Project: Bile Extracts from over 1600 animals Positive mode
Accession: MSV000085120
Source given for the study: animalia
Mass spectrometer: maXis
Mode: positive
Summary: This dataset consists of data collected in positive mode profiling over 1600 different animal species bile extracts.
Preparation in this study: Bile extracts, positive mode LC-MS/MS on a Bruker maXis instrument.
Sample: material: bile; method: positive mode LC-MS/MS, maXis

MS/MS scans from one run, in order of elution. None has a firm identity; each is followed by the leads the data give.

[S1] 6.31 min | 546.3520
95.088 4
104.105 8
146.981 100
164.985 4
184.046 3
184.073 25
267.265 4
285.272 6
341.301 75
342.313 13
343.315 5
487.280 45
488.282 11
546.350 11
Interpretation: Probably LPC 18:0, C26H54NO7P, as [M+Na]+.
Fragment ions: 104.105 = C5H14NO+; 146.981 = C2H5NaO4P+; 267.265 = C18H35O+; 341.301 = C21H41O3+; 487.280 = C23H45NaO7P+ loss of C3H9N; 546.350 = C26H54NNaO7P+ (precursor)

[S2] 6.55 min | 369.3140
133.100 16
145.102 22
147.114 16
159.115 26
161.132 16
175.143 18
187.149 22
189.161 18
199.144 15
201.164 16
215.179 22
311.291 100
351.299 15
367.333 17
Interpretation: Ion formula C26H41O+; adduct and structure open. This scan alone may not settle the call. Some main peaks are unassigned, so the spectrum may be mixed.

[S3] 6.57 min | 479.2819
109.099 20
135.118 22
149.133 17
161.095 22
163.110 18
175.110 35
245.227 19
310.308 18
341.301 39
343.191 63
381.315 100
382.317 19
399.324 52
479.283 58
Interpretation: Ion formula probably C27H43O5S+. Class: Steroids and steroid derivatives.
Candidates for C27H42O5S [M+H]+, with the chance of each: CC(CCCC(C)C1CCC2C3C=CC4=CC(=O)CCC4(C)C3CCC12C)COS(=O)(=O)O (in silico), p=11%; none of these, p=89%
Fragment ions: 109.099 = C8H13+; 149.133 = C11H17+; 161.095 = C11H13O+; 163.110 = C11H15O+; 175.110 = C12H15O+; 381.315 = C27H41O+ loss of H2O4S; 399.324 = C27H43O2+ loss of SO3; 479.283 = C27H43O5S+ (precursor)

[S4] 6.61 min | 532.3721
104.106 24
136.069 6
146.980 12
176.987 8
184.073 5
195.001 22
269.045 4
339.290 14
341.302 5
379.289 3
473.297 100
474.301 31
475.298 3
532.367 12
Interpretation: Tentatively the lipid LPC O-18:0 (C26H56NO6P, [M+Na]+).
Fragment ions: 104.106 = C5H14NO+; 146.980 = C2H5NaO4P+; 195.001 = C3H9NaO6P+; 339.290 = C21H39O3+; 341.302 = C21H41O3+; 473.297 = C23H47NaO6P+ loss of C3H9N; 532.367 = C26H56NNaO6P+ (precursor)

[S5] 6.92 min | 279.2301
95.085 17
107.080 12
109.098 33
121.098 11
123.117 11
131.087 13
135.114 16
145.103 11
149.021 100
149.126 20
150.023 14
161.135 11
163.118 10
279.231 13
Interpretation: Ion formula C18H31O2+; adduct and structure open. This scan alone may not settle the call. Some main peaks are unassigned, so the spectrum may be mixed.

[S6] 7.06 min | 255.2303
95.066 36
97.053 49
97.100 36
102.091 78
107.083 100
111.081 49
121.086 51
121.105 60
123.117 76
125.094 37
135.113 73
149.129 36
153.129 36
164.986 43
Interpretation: Ion formula C16H31O2+; adduct and structure open. This scan alone may not settle the call. Some main peaks are unassigned, so the spectrum may be mixed.

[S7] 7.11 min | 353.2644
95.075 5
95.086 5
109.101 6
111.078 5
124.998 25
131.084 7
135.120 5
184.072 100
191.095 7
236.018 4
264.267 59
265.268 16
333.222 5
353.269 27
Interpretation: Low-mass fragments fit 109.101 C8H13+, 95.086 C7H11+.

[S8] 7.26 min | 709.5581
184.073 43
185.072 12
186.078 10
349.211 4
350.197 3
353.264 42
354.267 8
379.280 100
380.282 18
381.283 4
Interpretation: Ion formula probably C39H79N2NaO5P+. Another ion of the same compound would help confirm this.

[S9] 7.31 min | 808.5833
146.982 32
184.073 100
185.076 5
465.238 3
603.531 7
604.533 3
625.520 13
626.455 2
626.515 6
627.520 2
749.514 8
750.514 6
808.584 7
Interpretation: Probably PC 38:5, C46H82NO8P, as [M+H]+. This scan alone may not settle the call.
Fragment ions: 146.982 = C4H4O4P+; 603.531 = C39H71O4+; 625.520 = C41H69O4+; 749.514 = C43H74O8P+ loss of C3H9N; 808.584 = C46H83NO8P+ (precursor)

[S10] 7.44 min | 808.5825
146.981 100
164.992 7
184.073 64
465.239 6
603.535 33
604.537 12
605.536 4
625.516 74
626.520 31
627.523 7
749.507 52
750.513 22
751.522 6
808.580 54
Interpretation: Ion formula C46H83NO8P+; adduct and structure open. Class: Glycerophospholipids. This scan alone may not settle the call.
Fragment ions: 184.073 = C5H15NO4P+; 465.239 = C25H38O6P+; 603.535 = C39H71O4+; 749.507 = C43H74O8P+ loss of C3H9N; 751.522 = C43H76O8P+ loss of C3H7N; 808.580 = C46H83NO8P+ (precursor)

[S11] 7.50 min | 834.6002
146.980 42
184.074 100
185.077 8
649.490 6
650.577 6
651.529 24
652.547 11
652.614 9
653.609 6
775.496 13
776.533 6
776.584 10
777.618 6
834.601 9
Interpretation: Probably PC 40:6, C48H84NO8P, as [M+H]+.
Fragment ions: 649.490 = C39H70O5P+; 834.601 = C48H85NO8P+ (precursor)

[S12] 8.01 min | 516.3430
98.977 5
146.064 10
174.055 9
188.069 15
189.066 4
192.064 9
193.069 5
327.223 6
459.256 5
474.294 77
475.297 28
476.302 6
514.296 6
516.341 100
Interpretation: Ion formula probably C32H47NNaO3+. Another ion of the same compound would help confirm this.
Fragment ions: 174.055 = C10H8NO2+; 188.069 = C11H10NO2+; 474.294 = C29H41NNaO3+ loss of C3H6; 516.341 = C32H47NNaO3+ (precursor)

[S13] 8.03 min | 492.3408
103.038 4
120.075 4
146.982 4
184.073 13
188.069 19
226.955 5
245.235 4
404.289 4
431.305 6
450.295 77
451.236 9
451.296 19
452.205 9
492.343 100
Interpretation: Mass differences fit C3H6 to 450.295. Low-mass fragments fit 103.038 C4H7O3+.

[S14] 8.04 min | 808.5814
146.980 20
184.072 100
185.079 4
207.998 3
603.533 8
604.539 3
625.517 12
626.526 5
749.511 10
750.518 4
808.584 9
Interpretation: Probably PC 38:5, C46H82NO8P, as [M+H]+. This scan alone may not settle the call.
Fragment ions: 184.072 = C5H15NO4P+; 603.533 = C39H71O4+; 749.511 = C43H74O8P+ loss of C3H9N; 808.584 = C46H83NO8P+ (precursor)

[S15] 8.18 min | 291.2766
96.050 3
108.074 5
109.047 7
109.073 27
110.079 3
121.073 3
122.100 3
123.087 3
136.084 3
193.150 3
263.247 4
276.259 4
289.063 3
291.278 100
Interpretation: Ion formula probably C19H35N2+. This scan alone may not settle the call.

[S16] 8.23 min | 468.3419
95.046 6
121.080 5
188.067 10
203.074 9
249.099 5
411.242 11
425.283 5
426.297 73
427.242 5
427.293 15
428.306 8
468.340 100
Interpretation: Likely formula C28H47NO3 ([M+Na]+, ion C28H47NNaO3+). Class: Carboxylic acids and derivatives. Another ion of the same compound would help confirm this.
Fragment ions: 95.046 = C4H8NaO+; 188.067 = C9H11NNaO2+; 426.297 = C25H41NNaO3+ loss of C3H6; 468.340 = C28H47NNaO3+ (precursor)

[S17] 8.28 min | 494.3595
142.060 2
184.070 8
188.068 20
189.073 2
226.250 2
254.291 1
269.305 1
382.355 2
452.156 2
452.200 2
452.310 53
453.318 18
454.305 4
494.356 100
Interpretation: Ion formula probably C25H53NO6P+. This scan alone may not settle the call.
Candidates for C25H52NO6P [M+H]+, with the chance of each: CCCCCCCCCCCCCCCCC(COP(=O)([O-])OCC[N+](C)(C)C)OC(C)=O, p=9%; CCCCCCCCCCCCCCCCCC1OCC(OP(=O)([O-])OCC[N+](C)(C)C)O1, p=5%; none of these, p=86%
Fragment ions: 188.068 = C4H15NO5P+; 452.310 = C22H47NO6P+ loss of C3H6; 494.356 = C25H53NO6P+ (precursor)

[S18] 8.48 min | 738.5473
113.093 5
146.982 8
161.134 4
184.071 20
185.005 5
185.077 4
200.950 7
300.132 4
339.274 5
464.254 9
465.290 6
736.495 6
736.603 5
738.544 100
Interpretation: Ion formula probably C42H77NO7P+. This scan alone may not settle the call.

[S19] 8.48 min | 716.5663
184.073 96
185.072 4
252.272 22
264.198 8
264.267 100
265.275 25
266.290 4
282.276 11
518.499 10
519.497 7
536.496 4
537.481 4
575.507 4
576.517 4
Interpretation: Ranked ion formulas (unconfirmed): C40H78NO9+, score 0.58. If right, neutral C40H77NO9, [M+H]+. Assuming C40H78NO9+: assigned ions: 576.517 C33H70NO6+, 282.276 C18H36NO+, 264.267 C18H34N+, 184.073 C12H10NO+. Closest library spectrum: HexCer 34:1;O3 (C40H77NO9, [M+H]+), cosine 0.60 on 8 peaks; too weak to name it.

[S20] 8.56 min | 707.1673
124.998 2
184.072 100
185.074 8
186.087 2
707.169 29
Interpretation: Reads as siloxane background ion. This scan alone may not settle the call.

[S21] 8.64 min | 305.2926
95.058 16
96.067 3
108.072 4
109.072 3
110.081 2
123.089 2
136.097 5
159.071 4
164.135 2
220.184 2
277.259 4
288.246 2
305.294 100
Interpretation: Ion formula probably C20H37N2+. This scan alone may not settle the call.

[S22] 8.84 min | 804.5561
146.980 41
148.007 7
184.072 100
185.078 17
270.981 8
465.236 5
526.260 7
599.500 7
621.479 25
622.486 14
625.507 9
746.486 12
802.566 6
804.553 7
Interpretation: Probably PC 38:7, C46H78NO8P, as [M+H]+.
Fragment ions: 184.072 = C5H15NO4P+; 465.236 = C25H38O6P+; 599.500 = C39H67O4+; 804.553 = C46H79NO8P+ (precursor)

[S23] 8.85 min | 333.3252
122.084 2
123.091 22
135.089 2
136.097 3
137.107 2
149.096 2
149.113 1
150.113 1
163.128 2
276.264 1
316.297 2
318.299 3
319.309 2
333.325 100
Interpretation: Ion formula C22H41N2+; adduct and structure open. This scan alone may not settle the call.
Fragment ions: 123.091 = C7H11N2+; 137.107 = C8H13N2+; 316.297 = C22H38N+ loss of NH3; 319.309 = C21H39N2+ loss of CH2; 333.325 = C22H41N2+ (precursor)

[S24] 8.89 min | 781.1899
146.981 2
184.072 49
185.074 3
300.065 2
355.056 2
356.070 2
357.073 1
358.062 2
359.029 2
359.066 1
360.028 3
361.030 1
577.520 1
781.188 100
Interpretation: Reads as siloxane background ion. This scan alone may not settle the call.

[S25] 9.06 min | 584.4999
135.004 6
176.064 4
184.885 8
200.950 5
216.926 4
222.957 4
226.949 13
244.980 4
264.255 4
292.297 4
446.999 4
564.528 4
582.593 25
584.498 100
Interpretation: Ion formula C38H66NO3+; adduct and structure open. This scan alone may not settle the call.

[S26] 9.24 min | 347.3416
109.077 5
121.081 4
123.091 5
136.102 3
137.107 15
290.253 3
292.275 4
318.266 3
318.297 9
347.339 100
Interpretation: Ion formula probably C23H43N2+.

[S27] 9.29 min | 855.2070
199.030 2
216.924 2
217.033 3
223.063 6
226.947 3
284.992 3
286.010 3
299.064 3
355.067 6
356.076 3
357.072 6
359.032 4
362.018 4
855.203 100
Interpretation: Ion formula probably C42H40NaO18+. This scan alone may not settle the call.
Fragment ions: 217.033 = C8H9O7+; 284.992 = C3H9O15+; 299.064 = C18H12NaO3+; 855.203 = C42H40NaO18+ (precursor)

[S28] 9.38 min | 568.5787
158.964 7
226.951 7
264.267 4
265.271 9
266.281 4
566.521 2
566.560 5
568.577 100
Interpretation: Reads as inorganic or metal-containing ion.

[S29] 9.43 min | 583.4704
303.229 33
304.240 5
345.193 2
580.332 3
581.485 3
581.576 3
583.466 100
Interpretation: Ranked ion formulas (unconfirmed): C38H63O4+, score 0.14.
